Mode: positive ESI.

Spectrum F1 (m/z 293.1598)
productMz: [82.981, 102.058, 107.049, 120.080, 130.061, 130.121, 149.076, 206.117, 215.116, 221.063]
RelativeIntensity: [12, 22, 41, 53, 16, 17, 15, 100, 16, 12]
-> Best ion formula, uncertain: C14H21N4O3+. This spectrum alone may not be enough to confirm it. RT = 0.9 min

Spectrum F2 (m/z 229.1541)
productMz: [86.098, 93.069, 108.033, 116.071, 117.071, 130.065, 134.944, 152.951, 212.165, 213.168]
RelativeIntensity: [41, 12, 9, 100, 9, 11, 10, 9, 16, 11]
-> Main product ions: 130.065 C9H8N+, 117.071 C9H9+, 116.071 C5H10NO2+, 93.069 C7H9+, 86.098 C5H12N+. Ion C11H21N2O3+, likely [M+H]+ of C11H20N2O3; structure open. Class: Carboxylic acids and derivatives. RT = 1.0 min.
Structure candidates for C11H20N2O3 [M+H]+, most likely first: 0.15 H-Ile-Pro-OH, CCC(C)C(N)C(=O)N1CCCC1C(=O)O; 0.05 Leucylproline, CC(C)CC(N)C(=O)N1CCCC1C(=O)O; 0.80 none of these

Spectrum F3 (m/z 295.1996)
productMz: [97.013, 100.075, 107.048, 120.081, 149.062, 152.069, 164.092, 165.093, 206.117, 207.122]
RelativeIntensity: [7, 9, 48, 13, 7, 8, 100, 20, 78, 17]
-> Ion C16H27N2O3+, likely [M+H]+ of C16H26N2O3; structure open. A better scan would help confirm this. RT = 1.0 min

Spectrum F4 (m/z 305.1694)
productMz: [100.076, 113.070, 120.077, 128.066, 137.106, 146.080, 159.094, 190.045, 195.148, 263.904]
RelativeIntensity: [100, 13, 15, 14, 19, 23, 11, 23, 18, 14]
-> Ion C13H25N2O6+, likely [M+H]+ of C13H24N2O6; structure open. A better scan would help confirm this. RT = 1.0 min

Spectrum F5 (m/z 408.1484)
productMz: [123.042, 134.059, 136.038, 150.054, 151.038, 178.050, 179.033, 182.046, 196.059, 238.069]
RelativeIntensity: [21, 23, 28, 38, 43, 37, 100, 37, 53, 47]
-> Ion C16H26NO11+, likely [M+H]+ of C16H25NO11; structure open. A better scan would help confirm this. RT = 1.0 min

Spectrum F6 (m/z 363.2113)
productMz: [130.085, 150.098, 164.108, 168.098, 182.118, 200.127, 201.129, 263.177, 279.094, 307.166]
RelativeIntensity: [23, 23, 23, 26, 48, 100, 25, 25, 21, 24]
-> Best ion formula, uncertain: C16H31N2O7+. A better scan would help confirm this. RT = 1.1 min

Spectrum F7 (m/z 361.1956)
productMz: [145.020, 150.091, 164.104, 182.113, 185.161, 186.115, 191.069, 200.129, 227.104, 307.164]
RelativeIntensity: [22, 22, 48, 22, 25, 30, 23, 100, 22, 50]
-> Precursor loses 3 H2O to 307.164. Best ion formula, uncertain: C16H29N2O7+. A better scan would help confirm this. RT = 1.1 min

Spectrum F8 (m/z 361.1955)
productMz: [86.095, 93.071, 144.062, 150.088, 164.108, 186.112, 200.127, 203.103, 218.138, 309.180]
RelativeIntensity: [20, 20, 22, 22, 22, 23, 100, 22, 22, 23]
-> Best ion formula, uncertain: C16H29N2O7+. A better scan would help confirm this. RT = 1.2 min

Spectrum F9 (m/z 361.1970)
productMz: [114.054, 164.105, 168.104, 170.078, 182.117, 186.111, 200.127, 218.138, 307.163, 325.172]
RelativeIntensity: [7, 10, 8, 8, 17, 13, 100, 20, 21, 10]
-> The ion is C16H29N2O7+. A better scan would help confirm this. RT = 1.3 min

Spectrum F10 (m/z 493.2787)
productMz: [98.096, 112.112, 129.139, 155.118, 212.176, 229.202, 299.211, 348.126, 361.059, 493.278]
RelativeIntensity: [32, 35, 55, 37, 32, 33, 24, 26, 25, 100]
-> Best ion formula, uncertain: C28H37N4O4+. This spectrum alone may not be enough to confirm it. RT = 1.4 min.
Structure candidates for C28H36N4O4 [M+H]+, most likely first: 0.22 O=C1C2c3cc(ccc3OC2c2ccc(O)cc2)C2CC(O)=NCCCN1CCCCNCCCN2; 0.05 O=C1CC2NCCCNCCCCN(CCCN1)C(=O)C=Cc1ccc(O)c(c1)Oc1ccc2cc1; 0.03 O=C1CC2NCCCNCCCCN(CCCN1)C(=O)C1c3c(cccc32)OC1c1ccc(O)cc1; 0.70 none of these

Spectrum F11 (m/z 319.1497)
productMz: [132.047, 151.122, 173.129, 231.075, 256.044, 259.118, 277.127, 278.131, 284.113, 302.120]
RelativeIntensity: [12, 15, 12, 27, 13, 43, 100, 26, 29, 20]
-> Precursor loses H2O + NH3 to 284.113. Best ion formula, uncertain: C14H19N6O3+. A better scan would help confirm this. RT = 1.9 min

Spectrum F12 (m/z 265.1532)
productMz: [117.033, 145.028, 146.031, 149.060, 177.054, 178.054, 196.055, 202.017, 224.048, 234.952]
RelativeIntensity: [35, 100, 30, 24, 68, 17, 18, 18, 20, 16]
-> Peaks explained: 177.054 C10H9O3+, 149.060 C9H9O2+, 145.028 C9H5O2+, 117.033 C8H5O+. Ion C14H21N2O3+, likely [M+H]+ of C14H20N2O3; structure open. RT = 2.0 min.
Structure candidates for C14H20N2O3 [M+H]+, most likely first: 0.37 Feruloylputrescine, COc1cc(C=CC(=O)NCCCCN)ccc1O; 0.13 COc1ccc(C=CC(=O)NCCCCN)cc1O; 0.50 none of these

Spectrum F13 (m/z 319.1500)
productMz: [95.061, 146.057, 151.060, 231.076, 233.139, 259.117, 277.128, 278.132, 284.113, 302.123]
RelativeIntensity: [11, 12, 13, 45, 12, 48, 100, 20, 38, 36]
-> Precursor loses NH3 to 302.123, H2O + NH3 to 284.113. Best ion formula, uncertain: C14H19N6O3+. A better scan would help confirm this. RT = 2.0 min

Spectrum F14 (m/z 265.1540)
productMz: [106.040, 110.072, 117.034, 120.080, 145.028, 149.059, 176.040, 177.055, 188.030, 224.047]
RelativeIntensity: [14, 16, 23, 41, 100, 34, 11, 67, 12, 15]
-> Peaks explained: 177.055 C10H9O3+, 149.059 C9H9O2+, 145.028 C9H5O2+, 120.080 C8H10N+. Tentatively Feruloylputrescine, COc1cc(C=CC(=O)NCCCCN)ccc1O or a related isomer (C14H20N2O3, [M+H]+). RT = 2.0 min.
Structure candidates for C14H20N2O3 [M+H]+, most likely first: 0.37 Feruloylputrescine, COc1cc(C=CC(=O)NCCCCN)ccc1O; 0.17 COc1ccc(C=CC(=O)NCCCCN)cc1O; 0.46 none of these

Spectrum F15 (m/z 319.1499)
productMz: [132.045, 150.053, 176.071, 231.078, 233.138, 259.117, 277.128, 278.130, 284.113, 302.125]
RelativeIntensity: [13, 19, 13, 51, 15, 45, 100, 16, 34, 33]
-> Precursor loses NH3 to 302.125, H2O + NH3 to 284.113. Best ion formula, uncertain: C14H19N6O3+. A better scan would help confirm this. RT = 2.0 min

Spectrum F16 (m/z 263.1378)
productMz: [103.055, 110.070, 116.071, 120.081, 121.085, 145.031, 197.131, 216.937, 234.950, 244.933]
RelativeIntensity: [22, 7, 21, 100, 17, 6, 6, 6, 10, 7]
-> Fragment formulas: 120.081 C8H10N+, 116.071 C5H10NO2+, 103.055 C8H7+. Ion C14H19N2O3+, likely [M+H]+ of C14H18N2O3; structure open. Class: Carboxylic acids and derivatives. RT = 2.3 min

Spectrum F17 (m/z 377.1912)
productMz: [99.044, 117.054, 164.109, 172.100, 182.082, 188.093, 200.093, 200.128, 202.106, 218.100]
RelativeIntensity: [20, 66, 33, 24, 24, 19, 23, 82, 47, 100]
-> Fragments with one fitting formula: 117.054 C5H9O3+. No confident formula. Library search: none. RT = 2.4 min

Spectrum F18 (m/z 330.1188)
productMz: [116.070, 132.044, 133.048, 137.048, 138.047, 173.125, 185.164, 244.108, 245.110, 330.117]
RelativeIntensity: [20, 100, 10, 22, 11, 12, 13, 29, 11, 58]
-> Best ion formula, uncertain: C15H16N5O4+. A better scan would help confirm this. RT = 2.4 min

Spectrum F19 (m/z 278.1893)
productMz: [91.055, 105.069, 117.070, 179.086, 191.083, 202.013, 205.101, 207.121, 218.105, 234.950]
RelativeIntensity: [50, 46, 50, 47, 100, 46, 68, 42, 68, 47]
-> Peaks explained: 205.101 C16H13+, 91.055 C7H7+. The ion is C20H24N+. Some main peaks are unassigned, so the spectrum may be mixed. RT = 2.4 min

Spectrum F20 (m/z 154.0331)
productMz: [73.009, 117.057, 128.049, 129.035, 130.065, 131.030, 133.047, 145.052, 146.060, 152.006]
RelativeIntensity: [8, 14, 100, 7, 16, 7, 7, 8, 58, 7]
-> No confident formula. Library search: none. RT = 2.5 min

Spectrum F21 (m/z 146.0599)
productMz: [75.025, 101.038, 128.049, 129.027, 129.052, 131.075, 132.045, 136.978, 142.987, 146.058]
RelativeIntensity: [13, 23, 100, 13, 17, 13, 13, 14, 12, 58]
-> Precursor loses H2O to 128.049, CH3NO to 101.038. Formula candidates: C9H8NO+ (37% of fragment height). Top candidate: [M+H]+ of C9H7NO. If C9H8NO+: assigned ions: 132.045 C8H6NO+, 128.049 C9H6N+, 101.038 C8H5+. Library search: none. RT = 2.5 min

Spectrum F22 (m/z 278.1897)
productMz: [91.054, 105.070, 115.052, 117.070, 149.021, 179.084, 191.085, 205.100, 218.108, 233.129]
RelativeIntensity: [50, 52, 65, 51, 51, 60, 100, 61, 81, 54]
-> The ion is C20H24N+. A better scan would help confirm this. Some main peaks are unassigned, so the spectrum may be mixed. RT = 2.5 min

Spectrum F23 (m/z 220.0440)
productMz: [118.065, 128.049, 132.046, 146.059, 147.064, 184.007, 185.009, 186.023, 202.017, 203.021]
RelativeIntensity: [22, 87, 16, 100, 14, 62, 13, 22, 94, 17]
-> Best ion formula, uncertain: C11H10NO2S+. A better scan would help confirm this. RT = 2.6 min

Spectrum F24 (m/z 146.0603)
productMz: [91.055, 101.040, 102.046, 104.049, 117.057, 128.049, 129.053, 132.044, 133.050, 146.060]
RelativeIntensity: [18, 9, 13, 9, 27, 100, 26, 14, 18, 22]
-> Precursor loses H2O to 128.049. The ion is C9H8NO+. A better scan would help confirm this. RT = 2.6 min

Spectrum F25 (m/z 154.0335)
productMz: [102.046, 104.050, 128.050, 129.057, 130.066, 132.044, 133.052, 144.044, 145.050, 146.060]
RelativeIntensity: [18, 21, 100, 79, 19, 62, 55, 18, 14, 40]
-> Fragments with one fitting formula: 104.050 C7H6N+. No confident formula. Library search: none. RT = 2.6 min

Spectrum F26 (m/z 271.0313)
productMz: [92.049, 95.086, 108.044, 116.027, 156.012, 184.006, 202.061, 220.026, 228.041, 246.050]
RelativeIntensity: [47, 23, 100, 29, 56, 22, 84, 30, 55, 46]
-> Fragment formulas: 156.012 C6H6NO2S+, 108.044 C6H6NO+, 92.049 C6H6N+. [M+H]+ of C9H10N4O2S2, probably sulfamethizole, Cc1nnc(NS(=O)(=O)c2ccc(N)cc2)s1. RT = 2.7 min

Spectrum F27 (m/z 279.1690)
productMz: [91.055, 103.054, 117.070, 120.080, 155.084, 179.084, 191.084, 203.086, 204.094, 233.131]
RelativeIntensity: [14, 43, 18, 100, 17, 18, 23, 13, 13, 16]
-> Main product ions: 179.084 C14H11+, 120.080 C8H10N+, 117.070 C9H9+, 103.054 C8H7+. Tentatively Phenylalanylisoleucine, CCC(C)C(NC(=O)C(N)Cc1ccccc1)C(=O)O or a related isomer (C15H22N2O3, [M+H]+). Class: Carboxylic acids and derivatives. RT = 2.8 min

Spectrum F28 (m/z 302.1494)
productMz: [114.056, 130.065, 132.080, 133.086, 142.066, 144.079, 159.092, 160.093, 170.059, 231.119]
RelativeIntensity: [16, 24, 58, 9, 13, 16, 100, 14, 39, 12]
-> Main product ions: 170.059 C11H8NO+, 159.092 C10H11N2+, 132.080 C9H10N+, 130.065 C9H8N+. Likely trp-pro, NC(Cc1c[nH]c2ccccc12)C(=O)N1CCCC1C(=O)O or a close isomer (C16H19N3O3, [M+H]+). Class: Carboxylic acids and derivatives. RT = 2.8 min.
Structure candidates for C16H19N3O3 [M+H]+, most likely first: 0.80 trp-pro, NC(Cc1c[nH]c2ccccc12)C(=O)N1CCCC1C(=O)O; 0.20 none of these

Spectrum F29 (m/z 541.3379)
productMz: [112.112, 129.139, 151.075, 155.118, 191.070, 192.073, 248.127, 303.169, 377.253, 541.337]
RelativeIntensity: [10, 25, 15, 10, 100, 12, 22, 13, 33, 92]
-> Ion C30H45N4O5+, likely [M+H]+ of C30H44N4O5; structure open. RT = 2.9 min

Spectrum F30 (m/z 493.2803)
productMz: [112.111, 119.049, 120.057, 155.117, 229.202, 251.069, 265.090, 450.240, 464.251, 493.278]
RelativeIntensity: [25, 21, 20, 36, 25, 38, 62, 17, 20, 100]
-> Main product ions: 464.251 C27H34N3O4+, 229.202 C11H25N4O+, 155.117 C8H15N2O+, 120.057 C6H6N3+, 119.049 C8H7O+, 112.111 C7H14N+. Tentatively O=C1C2c3cc(ccc3OC2c2ccc(O)cc2)C2CC(O)=NCCCN1CCCCNCCCN2 or a related isomer (C28H36N4O4, [M+H]+). RT = 3.1 min.
Structure candidates for C28H36N4O4 [M+H]+, most likely first: 0.35 O=C1C2c3cc(ccc3OC2c2ccc(O)cc2)C2CC(O)=NCCCN1CCCCNCCCN2; 0.12 O=C1CC2NCCCNCCCCN(CCCN1)C(=O)C=Cc1ccc(O)c(c1)Oc1ccc2cc1; 0.11 O=C1CC2NCCCNCCCCN(CCCN1)C(=O)C1c3c(cccc32)OC1c1ccc(O)cc1; 0.06 O=C1CC2NCCCCNCCCN(CCCN1)C(=O)C1c3cc2ccc3OC1c1ccc(O)cc1; 0.36 none of these

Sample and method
Organism: Mus musculus
Mass spectrometer: maXis
Study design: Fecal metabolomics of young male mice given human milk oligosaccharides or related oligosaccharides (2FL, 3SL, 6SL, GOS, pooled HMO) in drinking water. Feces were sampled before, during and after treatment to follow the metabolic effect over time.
Material: feces
Treatment stage: Pre-treatment
Treatment: 6SL in drinking water
Time: d1 before treatment
Method: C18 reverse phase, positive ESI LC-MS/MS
Tags: Metabolomics
MassIVE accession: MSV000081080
